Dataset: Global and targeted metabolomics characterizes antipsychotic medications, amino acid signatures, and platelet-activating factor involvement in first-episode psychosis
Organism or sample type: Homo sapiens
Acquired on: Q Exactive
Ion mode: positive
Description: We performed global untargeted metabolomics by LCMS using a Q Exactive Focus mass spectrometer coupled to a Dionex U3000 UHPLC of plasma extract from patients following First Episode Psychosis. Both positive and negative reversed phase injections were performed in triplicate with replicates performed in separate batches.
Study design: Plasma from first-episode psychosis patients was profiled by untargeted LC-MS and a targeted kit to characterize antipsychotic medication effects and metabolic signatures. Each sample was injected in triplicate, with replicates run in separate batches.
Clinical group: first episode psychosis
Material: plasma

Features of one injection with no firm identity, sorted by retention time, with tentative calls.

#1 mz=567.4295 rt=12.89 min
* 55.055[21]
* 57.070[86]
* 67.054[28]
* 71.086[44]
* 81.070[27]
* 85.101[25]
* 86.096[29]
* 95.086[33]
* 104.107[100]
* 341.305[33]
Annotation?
Low-mass fragments fit 104.107 C5H14NO+, 95.086 C7H11+, 86.096 C5H12N+, 85.101 C6H13+, 81.070 C6H9+, 71.086 C5H11+, 67.054 C5H7+, 57.070 C4H9+, 55.055 C4H7+.

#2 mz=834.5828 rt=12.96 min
* 60.081[17] = C3H10N+
* 71.073[8]
* 86.096[69] = C5H12N+
* 98.984[6] = H4O4P+
* 104.107[6] = C5H14NO+
* 125.000[45] = C2H6O4P+
* 184.073[100] = C5H15NO4P+
* 185.077[3]
* 834.587[16] = C44H85NO11P+ (precursor)
Identity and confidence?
A weak lead: PC 36:2;O3, C44H84NO11P, [M+H]+.

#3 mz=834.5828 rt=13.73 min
* 60.081[19] = C3H10N+
* 71.073[10]
* 86.096[85] = C5H12N+
* 87.100[4]
* 98.984[7] = H4O4P+
* 104.107[6] = C5H14NO+
* 125.000[51] = C2H6O4P+
* 184.073[100] = C5H15NO4P+
* 185.077[3]
* 834.587[18] = C44H85NO11P+ (precursor)
Annotation?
A weak lead: PC 36:2;O3, C44H84NO11P, [M+H]+.

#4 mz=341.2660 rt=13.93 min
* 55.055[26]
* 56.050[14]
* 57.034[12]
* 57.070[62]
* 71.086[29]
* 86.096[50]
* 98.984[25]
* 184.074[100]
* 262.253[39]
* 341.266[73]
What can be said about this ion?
Low-mass fragments fit 86.096 C5H12N+, 71.086 C5H11+, 57.070 C4H9+, 57.034 C3H5O+, 56.050 C3H6N+, 55.055 C4H7+.

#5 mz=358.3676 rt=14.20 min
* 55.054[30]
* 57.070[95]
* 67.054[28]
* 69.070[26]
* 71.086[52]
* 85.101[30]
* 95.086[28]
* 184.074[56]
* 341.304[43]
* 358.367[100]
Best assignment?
Low-mass fragments fit 95.086 C7H11+, 85.101 C6H13+, 71.086 C5H11+, 69.070 C5H9+, 67.054 C5H7+, 57.070 C4H9+, 55.054 C4H7+.

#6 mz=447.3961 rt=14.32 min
* 57.070[91] = C4H9+
* 64.979[15]
* 71.086[71] = C5H11+
* 82.989[100] = H4O3P+
* 85.101[42] = C6H13+
* 86.096[9]
* 99.117[9] = C7H15+
* 113.132[8] = C8H17+
* 183.211[13] = C13H27+
* 184.073[10]
Identity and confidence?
C26H56O3P+; most likely C26H55O3P as [M+H]+. No structure assigned.
Structure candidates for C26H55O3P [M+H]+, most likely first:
ditridecyl hydrogen phosphite, CCCCCCCCCCCCCOP(O)OCCCCCCCCCCCCC, p=30%
bis(11-methyldodecyl) hydrogen phosphite, CC(C)CCCCCCCCCCOP(O)OCCCCCCCCCCC(C)C, p=7%
octyl bis(3,5,5-trimethylhexyl) phosphite, CCCCCCCCOP(OCCC(C)CC(C)(C)C)OCCC(C)CC(C)(C)C, p=4%
decyl dioctyl phosphite, CCCCCCCCCCOP(OCCCCCCCC)OCCCCCCCC, p=4%
CC(C)CCCCCCCOP(OCCCCCC(C)C)OCCCCCC(C)C (in silico), p=3%
not listed, p=52%

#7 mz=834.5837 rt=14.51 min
* 60.081[22] = C3H10N+
* 71.073[13]
* 86.097[92] = C5H12N+
* 98.984[6] = H4O4P+
* 104.107[6] = C5H14NO+
* 125.000[56] = C2H6O4P+
* 184.074[100] = C5H15NO4P+
* 185.077[3]
* 834.588[18] = C44H85NO11P+ (precursor)
Best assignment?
A weak lead: PC 36:2;O3, C44H84NO11P, [M+H]+.

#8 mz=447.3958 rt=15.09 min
* 57.070[86] = C4H9+
* 64.979[16]
* 71.086[64] = C5H11+
* 82.989[100] = H4O3P+
* 85.101[46] = C6H13+
* 99.117[8] = C7H15+
* 183.212[5] = C13H27+
* 259.724[4]
* 315.242[5]
* 315.277[5]
Which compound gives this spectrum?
C26H56O3P+; most likely C26H55O3P as [M+H]+. No structure assigned.
Structure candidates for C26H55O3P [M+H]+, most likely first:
ditridecyl hydrogen phosphite, CCCCCCCCCCCCCOP(O)OCCCCCCCCCCCCC, p=30%
bis(11-methyldodecyl) hydrogen phosphite, CC(C)CCCCCCCCCCOP(O)OCCCCCCCCCCC(C)C, p=7%
octyl bis(3,5,5-trimethylhexyl) phosphite, CCCCCCCCOP(OCCC(C)CC(C)(C)C)OCCC(C)CC(C)(C)C, p=4%
decyl dioctyl phosphite, CCCCCCCCCCOP(OCCCCCCCC)OCCCCCCCC, p=4%
CC(C)CCCCCCCOP(OCCCCCC(C)C)OCCCCCC(C)C (in silico), p=3%
not listed, p=52%

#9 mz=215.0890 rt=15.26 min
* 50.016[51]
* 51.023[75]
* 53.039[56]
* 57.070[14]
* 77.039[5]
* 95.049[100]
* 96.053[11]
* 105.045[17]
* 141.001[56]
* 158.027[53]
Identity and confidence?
Low-mass fragments fit 105.045 C6H5N2+, 57.070 C4H9+, 53.039 C4H5+, 51.023 C4H3+. Ranked ion formulas (unconfirmed): C6H11N6O3+ (score 0.16, explains 61%).
